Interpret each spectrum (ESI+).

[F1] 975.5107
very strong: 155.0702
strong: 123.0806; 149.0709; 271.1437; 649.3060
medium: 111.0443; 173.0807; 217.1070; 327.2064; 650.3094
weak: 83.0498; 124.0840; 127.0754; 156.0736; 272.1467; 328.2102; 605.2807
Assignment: Ion formula probably C44H80NO22+. What was isolated is the M+1 isotope of that ion. tR 4.9 min.

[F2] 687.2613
very strong: 687.2620 [C30H48KO15+ precursor]
medium: 155.0702
weak: 83.0503 [C5H7O+]; 89.0607 [C4H9O2+]; 103.0766 [C5H11O2+]; 111.0452 [C6H7O2+]; 127.0771 [C7H11O2+]; 149.0711; 156.0755; 158.1190; 173.0808 [C8H13O4+]; 193.1002; 217.1068 [C10H17O5+]; 219.0797; 259.1100 [C14H20KO2+]; 261.1355 [C12H21O6+]; 289.0362; 365.1747; 433.2154
Assignment: Ion C30H48KO15+, likely [M+K]+ of C30H48O15; structure open. Likely class: Carboxylic acids and derivatives. Another ion of the same compound would help confirm this. tR 4.9 min.

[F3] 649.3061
very strong: 155.0702
medium: 111.0443 [C6H7O2+]; 173.0808 [C8H13O4+]; 217.1069 [C10H17O5+]
weak: 83.0497 [C5H7O+]; 127.0755 [C7H11O2+]; 156.0735; 649.3060 [C30H49O15+ precursor]
Assignment: Ion formula probably C30H49O15+. tR 4.9 min.
Chance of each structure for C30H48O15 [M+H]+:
- O=C1CCCCC(=O)OCCOCCOC(=O)CCCCC(=O)OCCOCCOC(=O)CCCCC(=O)OCCOCCO1 (in silico) 0.22
- other 0.78

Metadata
Source: Homo sapiens
MS platform: Q Exactive
Study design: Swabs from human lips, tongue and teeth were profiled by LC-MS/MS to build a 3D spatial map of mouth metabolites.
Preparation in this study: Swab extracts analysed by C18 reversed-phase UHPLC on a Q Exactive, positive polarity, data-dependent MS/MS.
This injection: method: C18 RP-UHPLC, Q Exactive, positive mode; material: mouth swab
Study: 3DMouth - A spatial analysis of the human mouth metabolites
